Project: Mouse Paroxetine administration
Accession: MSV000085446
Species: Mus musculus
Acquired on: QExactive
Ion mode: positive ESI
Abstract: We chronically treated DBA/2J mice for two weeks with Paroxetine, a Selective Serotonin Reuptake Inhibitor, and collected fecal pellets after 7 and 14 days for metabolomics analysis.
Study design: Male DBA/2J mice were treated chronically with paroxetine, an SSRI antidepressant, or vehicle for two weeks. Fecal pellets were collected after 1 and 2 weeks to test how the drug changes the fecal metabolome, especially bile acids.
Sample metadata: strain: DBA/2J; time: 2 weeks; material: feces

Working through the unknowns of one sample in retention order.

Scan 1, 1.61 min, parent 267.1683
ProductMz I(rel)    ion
69.0702   100       C5H9+
70.0655   212       C4H8N+
72.0811   197       C4H10N+
84.0810   455       C5H10N+
86.0966   578       C5H12N+
120.0809  243
129.1022  164
154.0841  233       C6H13NNaO2+
209.1077  114
267.1679  1000      C12H24N2NaO3+ precursor
-> [M+Na]+ of C12H24N2O3; a weak lead is Leucylleucine, CC(C)CC(N)C(=O)NC(CC(C)C)C(=O)O or something close to it. Class: Carboxylic acids and derivatives.
Chance of each structure for C12H24N2O3 [M+Na]+: 6% Isoleucylisoleucine, CCC(C)C(N)C(=O)NC(C(=O)O)C(C)CC; 4% H-Ile-Leu-OH, CCC(C)C(N)C(=O)NC(CC(C)C)C(=O)O; 4% Leucylleucine, CC(C)CC(N)C(=O)NC(CC(C)C)C(=O)O; 86% other

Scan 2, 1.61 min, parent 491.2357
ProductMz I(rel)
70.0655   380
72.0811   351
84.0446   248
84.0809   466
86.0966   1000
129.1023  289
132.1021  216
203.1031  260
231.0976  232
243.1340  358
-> By mass alone: 86.0966 C5H12N+, 84.0809 C5H10N+, 84.0446 C4H6NO+, 72.0811 C4H10N+, 70.0655 C4H8N+. Formula: undetermined. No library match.

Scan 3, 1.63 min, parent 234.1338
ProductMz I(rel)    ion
72.0447   52        C3H6NO+
85.0650   48        C5H9O+
88.0394   73        C3H6NO2+
104.0707  1000      C4H10NO2+
105.0740  45
130.0499  52        C5H8NO3+
184.0969  71        C9H14NO3+
202.1074  97        C9H16NO4+
216.1234  112       C10H18NO4+
234.1337  127       C10H20NO5+ precursor
-> Tentatively Methyl pantothenate, COC(=O)CCNC(=O)C(O)C(C)(C)CO (C10H19NO5, [M+H]+). Class: Carboxylic acids and derivatives.
Chance of each structure for C10H19NO5 [M+H]+: 65% Methyl pantothenate, COC(=O)CCNC(=O)C(O)C(C)(C)CO; 35% other

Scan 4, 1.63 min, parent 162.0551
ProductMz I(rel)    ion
80.9453   21
84.9598   29
105.0336  50        C7H5O+
116.0495  43        C8H6N+
116.9662  41
134.0601  79        C8H8NO+
138.9859  12
139.9822  145
144.0445  70        C9H6NO+
162.0551  1000      C9H8NO2+ precursor
-> Ion C9H8NO2+, likely [M+H]+ of C9H7NO2; structure open.
Chance of each structure for C9H7NO2 [M+H]+: 13% 2,4-Quinolinediol, Oc1cc(O)c2ccccc2n1; 4% 2,3-dihydroisoquinoline-1,4-dione, O=C1CNC(=O)c2ccccc21; 3% quinoline-2,6-diol, Oc1ccc2nc(O)ccc2c1; 3% 1,2-dihydroisoquinoline-3,4-dione, O=C1NCc2ccccc2C1=O; 77% other

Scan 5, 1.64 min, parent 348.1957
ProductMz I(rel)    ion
70.0655   60        C4H8N+
72.0811   1000      C4H10N+
73.0844   40
84.0810   73        C5H10N+
86.0966   117       C5H12N+
150.0585  121       C5H12NO2S+
171.1494  700       C9H19N2O+
172.1530  67
199.1442  289       C10H19N2O2+
249.1268  55        C10H21N2O3S+
-> [M+H]+ of C15H29N3O4S; a weak lead is Val-Val-Met, CSCCC(NC(=O)C(NC(=O)C(N)C(C)C)C(C)C)C(=O)O or something close to it.
Chance of each structure for C15H29N3O4S [M+H]+: 55% Val-Val-Met, CSCCC(NC(=O)C(NC(=O)C(N)C(C)C)C(C)C)C(=O)O; 45% other

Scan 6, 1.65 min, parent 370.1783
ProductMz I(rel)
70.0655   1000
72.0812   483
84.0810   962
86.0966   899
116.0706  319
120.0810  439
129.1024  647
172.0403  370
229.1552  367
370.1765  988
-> By mass alone: 116.0706 C5H10NO2+, 86.0966 C5H12N+, 84.0810 C5H10N+, 72.0812 C4H10N+, 70.0655 C4H8N+. Formula: undetermined. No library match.

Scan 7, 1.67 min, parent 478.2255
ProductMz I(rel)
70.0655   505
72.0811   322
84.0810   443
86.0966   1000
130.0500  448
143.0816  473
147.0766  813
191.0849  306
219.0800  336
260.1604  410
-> By mass alone: 130.0500 C5H8NO3+, 86.0966 C5H12N+, 84.0810 C5H10N+, 72.0811 C4H10N+, 70.0655 C4H8N+. Formula: undetermined. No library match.

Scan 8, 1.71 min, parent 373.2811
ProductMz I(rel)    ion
70.0655   192       C4H8N+
72.0811   180       C4H10N+
84.0446   73        C4H6NO+
84.0810   850       C5H10N+
86.0966   702       C5H12N+
129.1023  1000
197.1650  77        C11H21N2O+
199.1807  100       C11H23N2O+
242.1862  74        C12H24N3O2+
373.2812  251       C18H37N4O4+ precursor
-> [M+H]+ of C18H36N4O4; a weak lead is Lys-Ile-Leu, CCC(C)C(NC(=O)C(N)CCCCN)C(=O)NC(CC(C)C)C(=O)O or something close to it. Class: Polypeptides.

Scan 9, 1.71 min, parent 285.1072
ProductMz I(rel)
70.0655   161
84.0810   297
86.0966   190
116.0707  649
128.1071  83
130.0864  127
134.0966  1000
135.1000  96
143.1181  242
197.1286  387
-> Tentative formulas, best first: C12H17N2O6+ (score 0.77, explains 88%). Top candidate: [M+H]+ of C12H16N2O6. If C12H17N2O6+: fragments: 197.1286 C10H17N2O2+, 134.0966 C9H12N+, 128.1071 C7H14NO+, 116.0707 C5H10NO2+, 86.0966 C5H12N+, 84.0810 C5H10N+, 70.0655 C4H8N+. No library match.

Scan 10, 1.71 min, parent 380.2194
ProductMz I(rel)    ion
70.0655   199       C4H8N+
72.0811   1000      C4H10N+
84.0810   249       C5H10N+
86.0966   355       C5H12N+
129.1024  136
136.0759  84        C8H10NO+
171.1494  596       C9H19N2O+
182.0818  78        C9H12NO3+
199.1443  242       C10H19N2O2+
268.1268  92
-> [M+H]+ of C19H29N3O5; a weak lead is Val-Val-Tyr, CC(C)C(N)C(=O)NC(C(=O)NC(Cc1ccc(O)cc1)C(=O)O)C(C)C or something close to it. Class: Polypeptides.
Chance of each structure for C19H29N3O5 [M+H]+: 56% Val-Val-Tyr, CC(C)C(N)C(=O)NC(C(=O)NC(Cc1ccc(O)cc1)C(=O)O)C(C)C; 44% other

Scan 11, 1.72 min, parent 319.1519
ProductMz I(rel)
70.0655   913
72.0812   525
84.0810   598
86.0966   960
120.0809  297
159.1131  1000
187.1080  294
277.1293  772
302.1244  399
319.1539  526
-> Losses from the precursor: NH3 to 302.1244. By mass alone: 86.0966 C5H12N+, 84.0810 C5H10N+, 72.0812 C4H10N+, 70.0655 C4H8N+. Tentative formulas, best first: C13H23N2O7+ (score 0.41, explains 91%); C14H27N2O2S2+ (score 0.12, explains 89%). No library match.

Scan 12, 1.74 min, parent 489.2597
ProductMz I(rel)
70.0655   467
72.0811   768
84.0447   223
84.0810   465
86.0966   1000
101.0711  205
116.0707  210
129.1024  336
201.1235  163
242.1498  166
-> By mass alone: 116.0707 C5H10NO2+, 101.0711 C4H9N2O+, 86.0966 C5H12N+, 84.0810 C5H10N+, 84.0447 C4H6NO+, 72.0811 C4H10N+, 70.0655 C4H8N+. Tentative formulas, best first: C26H37N2O7+ (score 0.28, explains 92%). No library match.

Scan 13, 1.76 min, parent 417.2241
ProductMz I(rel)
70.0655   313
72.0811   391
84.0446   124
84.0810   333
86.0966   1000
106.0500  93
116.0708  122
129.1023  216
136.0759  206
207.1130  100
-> By mass alone: 116.0708 C5H10NO2+, 106.0500 C3H8NO3+, 86.0966 C5H12N+, 84.0810 C5H10N+, 84.0446 C4H6NO+, 72.0811 C4H10N+, 70.0655 C4H8N+. Tentative formulas, best first: C19H33N2O8+ (score 0.10, explains 94%). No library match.

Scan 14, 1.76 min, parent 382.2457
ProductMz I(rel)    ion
72.0811   128       C4H10N+
84.0810   152       C5H10N+
86.0966   529       C5H12N+
110.0714  1000      C5H8N3+
173.1287  385       C8H17N2O2+
178.1341  158       C10H16N3+
201.1234  120       C9H17N2O3+
223.1557  425       C11H19N4O+
251.1503  447       C12H19N4O2+
382.2469  152       C18H32N5O4+ precursor
-> [M+H]+ of C18H31N5O4; a weak lead is CCC(C)C(NC(=O)C(Cc1cnc[nH]1)NC(=O)C(N)CC(C)C)C(=O)O or something close to it. Class: Polypeptides.

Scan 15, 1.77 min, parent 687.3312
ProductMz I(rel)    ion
70.0655   1000      C4H8N+
72.0812   256       C4H10N+
84.0810   299       C5H10N+
86.0966   536       C5H12N+
87.0554   240       C3H7N2O+
129.1024  188
169.1337  202       C9H17N2O+
217.1186  852
358.1364  203
471.2179  157
-> Ion C28H47N8O12+, likely [M+H]+ of C28H46N8O12; structure open. Class: Polypeptides.

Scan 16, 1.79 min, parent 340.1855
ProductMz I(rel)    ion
70.0655   402       C4H8N+
72.0811   286       C4H10N+
84.0446   132       C4H6NO+
84.0810   451       C5H10N+
86.0966   553       C5H12N+
116.0707  134       C5H10NO2+
120.0809  245
129.1024  197
227.1006  499       C8H16N2NaO4+
340.1848  1000      C14H27N3NaO5+ precursor
-> Ion C14H27N3NaO5+, likely [M+Na]+ of C14H27N3O5; structure open.

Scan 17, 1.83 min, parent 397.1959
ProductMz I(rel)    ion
70.0655   354       C4H8N+
72.0811   660       C4H10N+
84.0809   478       C5H10N+
86.0966   1000      C5H12N+
120.0809  245
129.1023  246
150.0915  434       C9H12NO+
186.1122  396       C9H16NO3+
187.1442  550       C9H19N2O2+
343.1657  559       C19H23N2O4+
-> Ion C19H29N2O7+, likely [M+H]+ of C19H28N2O7; structure open.

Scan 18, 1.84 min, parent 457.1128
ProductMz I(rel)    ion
70.0655   617       C4H8N+
72.0812   518       C4H10N+
81.0337   232       C5H5O+
84.0810   471       C5H10N+
86.0966   1000      C5H12N+
129.1023  450
185.1651  226
243.0879  416
359.1353  314       C17H19N4O5+
439.1015  467       C17H20N4O8P+
-> Tentatively flavin mononucleotide, Cc1cc2nc3c(O)nc(=O)nc-3n(CC(O)C(O)C(O)COP(=O)(O)O)c2cc1C (C17H21N4O9P, [M+H]+). Class: Pteridines and derivatives.
Chance of each structure for C17H21N4O9P [M+H]+: 61% flavin mononucleotide, Cc1cc2nc3c(O)nc(=O)nc-3n(CC(O)C(O)C(O)COP(=O)(O)O)c2cc1C; 14% Cc1cc2nc3c(=O)[nH]c(=O)nc-3n(CC(O)C(OP(=O)(O)O)C(O)CO)c2cc1C; 9% Cc1cc2nc3c(=O)[nH]c(=O)nc-3n(CC(O)C(O)C(CO)OP(=O)(O)O)c2cc1C; 6% Cc1ccc2c(nc3c(=O)[nH]c(=O)nc-3n2CC(O)C(O)C(O)COP(=O)(O)O)c1C; 5% Cc1cc2nc3c(=O)n(P(=O)(O)O)c(=O)nc-3n(CC(O)C(O)C(O)CO)c2cc1C; 5% other

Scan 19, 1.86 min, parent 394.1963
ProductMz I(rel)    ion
70.0655   193       C4H8N+
72.0811   116       C4H10N+
84.0810   139       C5H10N+
86.0966   1000      C5H12N+
116.0707  84        C5H10NO2+
120.0809  767
129.1023  76
233.1651  344       C14H21N2O+
261.1599  106       C15H21N2O2+
281.1133  134       C13H17N2O5+
-> [M+H]+ of C19H27N3O6; a weak lead is Ile-Phe-Asp, CCC(C)C(N)C(=O)NC(Cc1ccccc1)C(=O)NC(CC(=O)O)C(=O)O or something close to it. Class: Carboxylic acids and derivatives.
Chance of each structure for C19H27N3O6 [M+H]+: 50% Ile-Phe-Asp, CCC(C)C(N)C(=O)NC(Cc1ccccc1)C(=O)NC(CC(=O)O)C(=O)O; 9% Leu-Phe-Asp, CC(C)CC(N)C(=O)NC(Cc1ccccc1)C(=O)NC(CC(=O)O)C(=O)O; 41% other

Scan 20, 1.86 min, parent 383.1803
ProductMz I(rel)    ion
70.0655   246       C4H8N+
72.0811   202       C4H10N+
84.0810   545       C5H10N+
86.0966   730       C5H12N+
110.0714  250
129.1024  196
130.0865  153
136.0759  173       C8H10NO+
173.1287  1000      C8H17N2O2+
201.1234  204       C9H17N2O3+
-> Ion formula probably C18H27N2O7+.

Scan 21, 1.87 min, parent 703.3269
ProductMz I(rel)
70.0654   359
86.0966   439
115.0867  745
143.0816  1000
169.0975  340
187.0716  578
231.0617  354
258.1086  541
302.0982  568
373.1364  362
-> By mass alone: 115.0867 C5H11N2O+, 86.0966 C5H12N+, 70.0654 C4H8N+. Formula: undetermined. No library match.

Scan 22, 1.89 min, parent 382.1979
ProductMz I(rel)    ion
70.0655   234       C4H8N+
72.0811   220       C4H10N+
84.0810   328       C5H10N+
86.0966   648       C5H12N+
110.0714  144       C5H8N3+
129.1023  184
136.0759  164       C8H10NO+
173.1287  1000      C8H17N2O2+
182.0814  173       C9H12NO3+
201.1234  219       C9H17N2O3+
-> Ion C18H28N3O6+, likely [M+H]+ of C18H27N3O6; structure open. Class: Polypeptides.
Chance of each structure for C18H27N3O6 [M+H]+: 30% Ser-Leu-Tyr, CC(C)CC(NC(=O)C(N)CO)C(=O)NC(Cc1ccc(O)cc1)C(=O)O; 12% Ser-Ile-Tyr, CCC(C)C(NC(=O)C(N)CO)C(=O)NC(Cc1ccc(O)cc1)C(=O)O; 58% other

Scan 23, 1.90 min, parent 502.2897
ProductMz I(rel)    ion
70.0655   485       C4H8N+
72.0811   380       C4H10N+
84.0446   126       C4H6NO+
84.0810   352       C5H10N+
86.0966   1000      C5H12N+
116.0706  113       C5H10NO2+
129.1023  230
147.0766  173       C5H11N2O3+
169.1338  118       C9H17N2O+
197.1286  147       C10H17N2O2+
-> Ion formula probably C22H40N5O8+.

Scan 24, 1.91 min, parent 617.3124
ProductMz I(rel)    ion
70.0655   668       C4H8N+
72.0811   881       C4H10N+
84.0446   261       C4H6NO+
84.0810   482       C5H10N+
86.0966   1000      C5H12N+
102.0552  221       C4H8NO2+
116.0707  215       C5H10NO2+
129.1024  467
201.1236  284       C9H17N2O3+
229.1181  171       C10H17N2O4+
-> Ion formula probably C26H45N6O11+. This spectrum alone may not be enough to confirm it.

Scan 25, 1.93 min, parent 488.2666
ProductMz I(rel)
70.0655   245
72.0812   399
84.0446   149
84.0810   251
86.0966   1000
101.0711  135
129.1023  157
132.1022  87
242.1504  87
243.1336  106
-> By mass alone: 101.0711 C4H9N2O+, 86.0966 C5H12N+, 84.0810 C5H10N+, 84.0446 C4H6NO+, 72.0812 C4H10N+, 70.0655 C4H8N+. Formula: undetermined. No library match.

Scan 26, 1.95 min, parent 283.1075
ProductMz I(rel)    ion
96.0445   107       C5H6NO+
118.0651  47        C8H8N+
144.0810  85        C10H10N+
146.0602  557       C9H8NO+
147.0636  53
170.0602  28
188.0708  1000      C11H10NO2+
189.0742  125
283.1083  71        C16H15N2O3+ precursor
-> Ion formula C16H15N2O3+; adduct and structure open. A better scan would help confirm this.
Chance of each structure for C16H15N2O3 [M]+: 18% O=C(O)C(Cc1c[nH]c2ccccc12)[n+]1cccc(O)c1 (in silico); 82% other

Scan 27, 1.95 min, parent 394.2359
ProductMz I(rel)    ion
70.0655   74        C4H8N+
72.0811   376       C4H10N+
84.0810   67        C5H10N+
86.0966   1000      C5H12N+
120.0809  62
129.1023  51
182.0814  73        C9H12NO3+
185.1650  690       C10H21N2O+
186.1685  76
213.1600  279       C11H21N2O2+
-> Ion C20H32N3O5+, likely [M+H]+ of C20H31N3O5; structure open. Class: Polypeptides.
Chance of each structure for C20H31N3O5 [M+H]+: 6% Ile-Val-Tyr, CCC(C)C(N)C(=O)NC(C(=O)NC(Cc1ccc(O)cc1)C(=O)O)C(C)C; 5% Val-Ile-Tyr, CCC(C)C(NC(=O)C(N)C(C)C)C(=O)NC(Cc1ccc(O)cc1)C(=O)O; 89% other

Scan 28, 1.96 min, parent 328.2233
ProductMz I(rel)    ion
70.0655   1000      C4H8N+
72.0811   360       C4H10N+
84.0810   232       C5H10N+
86.0966   417       C5H12N+
136.0759  131       C8H10NO+
148.1122  210       C10H14N+
169.1337  236       C9H17N2O+
197.1287  151       C10H17N2O2+
215.1396  284       C10H19N2O3+
229.1549  489       C11H21N2O3+
-> Ion C16H30N3O4+, likely [M+H]+ of C16H29N3O4; structure open.
Chance of each structure for C16H29N3O4 [M+H]+: 18% Diprotin B, CC(C)CC(NC(=O)C1CCCN1C(=O)C(N)C(C)C)C(=O)O; 13% CCC(C)C(NC(=O)C1CCCN1C(=O)C(N)C(C)C)C(=O)O; 69% other

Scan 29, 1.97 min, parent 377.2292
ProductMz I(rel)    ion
70.0655   215       C4H8N+
86.0966   628       C5H12N+
96.0445   156       C5H6NO+
104.0529  199
164.1072  481       C10H14NO+
166.1228  163       C10H16NO+
182.1178  130       C10H16NO2+
200.1282  637       C10H18NO3+
323.1966  1000      C17H27N2O4+
324.1998  231
-> Ion C17H33N2O7+, likely [M+H]+ of C17H32N2O7; structure open. Class: Carboxylic acids and derivatives.

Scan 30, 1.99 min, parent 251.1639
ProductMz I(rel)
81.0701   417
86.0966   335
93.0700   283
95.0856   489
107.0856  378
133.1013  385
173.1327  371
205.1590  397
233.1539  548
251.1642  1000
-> Losses from the precursor: H2O to 233.1539, CH2O2 to 205.1590. By mass alone: 173.1327 C13H17+, 133.1013 C10H13+, 107.0856 C8H11+, 95.0856 C7H11+, 93.0700 C7H9+, 86.0966 C5H12N+, 81.0701 C6H9+. Formula: undetermined. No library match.
